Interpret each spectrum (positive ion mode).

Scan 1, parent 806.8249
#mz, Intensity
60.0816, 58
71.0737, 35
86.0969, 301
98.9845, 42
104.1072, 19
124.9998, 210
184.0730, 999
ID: Low-mass fragments fit 86.0969 C5H12N+, 60.0816 C3H10N+. The spectrum may be mixed. Eluted at 6.3 min. CE 40.

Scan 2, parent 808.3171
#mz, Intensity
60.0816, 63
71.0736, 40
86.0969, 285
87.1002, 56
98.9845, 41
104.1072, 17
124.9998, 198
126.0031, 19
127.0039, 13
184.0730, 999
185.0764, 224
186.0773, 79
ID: Low-mass fragments fit 86.0969 C5H12N+, 60.0816 C3H10N+. The spectrum may be mixed. Eluted at 6.3 min. CE 40.

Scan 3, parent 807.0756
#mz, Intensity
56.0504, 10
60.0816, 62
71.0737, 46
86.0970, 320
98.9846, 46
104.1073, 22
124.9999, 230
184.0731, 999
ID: Low-mass fragments fit 86.0970 C5H12N+, 60.0816 C3H10N+. The spectrum may be mixed. Eluted at 6.3 min. CE 40.

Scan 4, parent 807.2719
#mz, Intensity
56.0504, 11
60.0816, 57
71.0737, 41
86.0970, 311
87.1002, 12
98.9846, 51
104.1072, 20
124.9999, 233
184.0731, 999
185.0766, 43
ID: Low-mass fragments fit 86.0970 C5H12N+, 60.0816 C3H10N+. The spectrum may be mixed. Eluted at 6.3 min. CE 40.

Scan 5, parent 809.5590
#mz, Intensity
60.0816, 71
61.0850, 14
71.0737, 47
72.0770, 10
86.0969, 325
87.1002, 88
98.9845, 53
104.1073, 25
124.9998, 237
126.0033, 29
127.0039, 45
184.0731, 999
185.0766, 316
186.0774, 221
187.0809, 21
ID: Low-mass fragments fit 86.0969 C5H12N+, 60.0816 C3H10N+. The spectrum may be mixed. Eluted at 6.3 min. CE 40.

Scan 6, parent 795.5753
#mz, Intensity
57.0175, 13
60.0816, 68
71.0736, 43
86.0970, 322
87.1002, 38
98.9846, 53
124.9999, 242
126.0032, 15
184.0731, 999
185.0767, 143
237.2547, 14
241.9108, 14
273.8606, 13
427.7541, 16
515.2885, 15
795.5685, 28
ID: Best ion formula, uncertain: C45H81NO8P+. Eluted at 6.3 min. CE 40.

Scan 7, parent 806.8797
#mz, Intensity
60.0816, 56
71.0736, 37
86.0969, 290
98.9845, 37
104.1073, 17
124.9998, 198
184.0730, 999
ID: Low-mass fragments fit 86.0969 C5H12N+, 60.0816 C3H10N+. The spectrum may be mixed. Eluted at 6.3 min. CE 40.

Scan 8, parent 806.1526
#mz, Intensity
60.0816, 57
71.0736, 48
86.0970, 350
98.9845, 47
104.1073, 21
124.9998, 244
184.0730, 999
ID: Low-mass fragments fit 86.0970 C5H12N+, 60.0816 C3H10N+. The spectrum may be mixed. Eluted at 6.3 min. CE 40.

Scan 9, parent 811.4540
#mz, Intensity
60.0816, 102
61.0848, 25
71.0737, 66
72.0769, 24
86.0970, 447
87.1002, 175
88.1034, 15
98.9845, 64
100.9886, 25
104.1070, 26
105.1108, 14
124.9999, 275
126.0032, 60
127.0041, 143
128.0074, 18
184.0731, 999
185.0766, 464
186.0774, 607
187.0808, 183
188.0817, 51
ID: Low-mass fragments fit 86.0970 C5H12N+, 60.0816 C3H10N+. The spectrum may be mixed. Eluted at 6.3 min. CE 40.

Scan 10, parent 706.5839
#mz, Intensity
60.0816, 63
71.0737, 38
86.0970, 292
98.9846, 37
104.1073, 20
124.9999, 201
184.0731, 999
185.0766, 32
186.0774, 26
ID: Low-mass fragments fit 86.0970 C5H12N+, 60.0816 C3H10N+. Tentative formulas, best first: C38H81N3O6P+, score 0.24. The spectrum may be mixed. Eluted at 6.4 min. CE 40.

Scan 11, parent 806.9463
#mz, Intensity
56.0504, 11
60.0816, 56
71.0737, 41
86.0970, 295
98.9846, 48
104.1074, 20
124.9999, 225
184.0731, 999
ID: Low-mass fragments fit 86.0970 C5H12N+, 60.0816 C3H10N+. The spectrum may be mixed. Eluted at 6.4 min. CE 40.

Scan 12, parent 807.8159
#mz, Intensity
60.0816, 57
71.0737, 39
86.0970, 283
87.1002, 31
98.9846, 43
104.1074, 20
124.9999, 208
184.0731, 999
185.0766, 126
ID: Low-mass fragments fit 86.0970 C5H12N+, 60.0816 C3H10N+. The spectrum may be mixed. Eluted at 6.4 min. CE 40.

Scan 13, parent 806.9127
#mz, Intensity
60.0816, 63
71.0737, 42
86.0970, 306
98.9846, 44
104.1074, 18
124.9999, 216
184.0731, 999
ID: Low-mass fragments fit 86.0970 C5H12N+, 60.0816 C3H10N+. The spectrum may be mixed. Eluted at 6.4 min. CE 40.

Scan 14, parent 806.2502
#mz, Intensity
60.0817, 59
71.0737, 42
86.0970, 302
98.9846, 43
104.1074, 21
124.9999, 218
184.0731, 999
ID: Low-mass fragments fit 86.0970 C5H12N+, 60.0817 C3H10N+. The spectrum may be mixed. Eluted at 6.4 min. CE 40.

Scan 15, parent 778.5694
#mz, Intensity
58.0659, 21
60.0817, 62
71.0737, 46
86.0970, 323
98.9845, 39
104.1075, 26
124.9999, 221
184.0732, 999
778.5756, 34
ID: Best ion formula, uncertain: C45H81NO7P+. Eluted at 6.4 min. CE 40.
Assigned peaks: m/z 778.5756 C45H81NO7P+ (precursor); m/z 184.0732 C5H15NO4P+; m/z 124.9999 C2H6O4P+; m/z 86.0970 C5H12N+; m/z 60.0817 C3H10N+

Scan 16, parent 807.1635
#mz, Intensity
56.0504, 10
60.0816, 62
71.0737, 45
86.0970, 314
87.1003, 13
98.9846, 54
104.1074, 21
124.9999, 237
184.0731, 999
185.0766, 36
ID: Low-mass fragments fit 86.0970 C5H12N+, 60.0816 C3H10N+. The spectrum may be mixed. Eluted at 6.4 min. CE 40.

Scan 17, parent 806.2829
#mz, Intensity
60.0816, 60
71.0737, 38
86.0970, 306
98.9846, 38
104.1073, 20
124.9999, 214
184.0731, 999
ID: Low-mass fragments fit 86.0970 C5H12N+, 60.0816 C3H10N+. The spectrum may be mixed. Eluted at 6.4 min. CE 40.

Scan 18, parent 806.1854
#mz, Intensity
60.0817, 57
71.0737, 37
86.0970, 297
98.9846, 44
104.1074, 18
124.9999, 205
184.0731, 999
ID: Low-mass fragments fit 86.0970 C5H12N+, 60.0817 C3H10N+. The spectrum may be mixed. Eluted at 6.4 min. CE 40.

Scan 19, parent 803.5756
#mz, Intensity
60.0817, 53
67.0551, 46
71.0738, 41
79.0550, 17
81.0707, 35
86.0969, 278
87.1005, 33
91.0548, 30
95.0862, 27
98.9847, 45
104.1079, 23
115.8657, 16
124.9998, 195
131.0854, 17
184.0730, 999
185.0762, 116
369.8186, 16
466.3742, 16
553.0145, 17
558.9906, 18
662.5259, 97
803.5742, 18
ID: Low-mass fragments fit 86.0969 C5H12N+, 60.0817 C3H10N+. Eluted at 6.4 min. CE 40.

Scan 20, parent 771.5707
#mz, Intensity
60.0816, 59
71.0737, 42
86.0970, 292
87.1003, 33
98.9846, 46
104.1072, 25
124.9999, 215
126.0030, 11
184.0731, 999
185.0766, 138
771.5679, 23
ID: Low-mass fragments fit 86.0970 C5H12N+, 60.0816 C3H10N+. Eluted at 6.4 min. CE 40.

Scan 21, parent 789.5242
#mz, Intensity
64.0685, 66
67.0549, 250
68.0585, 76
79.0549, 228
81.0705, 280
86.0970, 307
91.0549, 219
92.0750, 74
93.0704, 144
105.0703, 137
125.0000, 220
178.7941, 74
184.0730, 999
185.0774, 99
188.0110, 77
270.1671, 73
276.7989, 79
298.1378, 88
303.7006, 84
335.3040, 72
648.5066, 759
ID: Ion formula C45H75NO8P+; adduct and structure open. Likely class: Glycerophospholipids. What was isolated is the M+1 isotope of that ion. Eluted at 6.4 min. CE 40.

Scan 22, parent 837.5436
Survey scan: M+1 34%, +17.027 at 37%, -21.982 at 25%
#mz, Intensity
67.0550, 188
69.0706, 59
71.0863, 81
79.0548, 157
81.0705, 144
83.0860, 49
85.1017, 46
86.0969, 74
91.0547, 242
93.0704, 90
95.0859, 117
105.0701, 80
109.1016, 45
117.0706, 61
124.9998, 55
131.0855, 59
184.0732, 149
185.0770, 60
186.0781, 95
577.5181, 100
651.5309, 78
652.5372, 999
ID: Low-mass fragments fit 131.0855 C10H11+, 117.0706 C9H9+, 105.0701 C8H9+, 95.0859 C7H11+, 93.0704 C7H9+, 91.0547 C7H7+, 86.0969 C5H12N+, 81.0705 C6H9+, 79.0548 C6H7+, 71.0863 C5H11+, 69.0706 C5H9+, 67.0550 C5H7+. Commonly read as 91.0547 (benzyl or tropylium), though other structures fit. Eluted at 6.4 min. CE 40.

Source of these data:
Sample origin: Mus musculus
Acquired on: Thermo Q Exactive Plus Orbitrap
Study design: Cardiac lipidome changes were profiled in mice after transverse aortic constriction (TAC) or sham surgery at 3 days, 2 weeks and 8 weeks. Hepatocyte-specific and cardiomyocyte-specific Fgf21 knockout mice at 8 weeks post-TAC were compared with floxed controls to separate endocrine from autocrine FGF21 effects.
Genotype: Fgf21 floxed control (wild type)
Material: heart
Method: positive ion mode, reversed phase C18
Treatment: sham surgery (control)
Time: 3 days post-surgery
Title: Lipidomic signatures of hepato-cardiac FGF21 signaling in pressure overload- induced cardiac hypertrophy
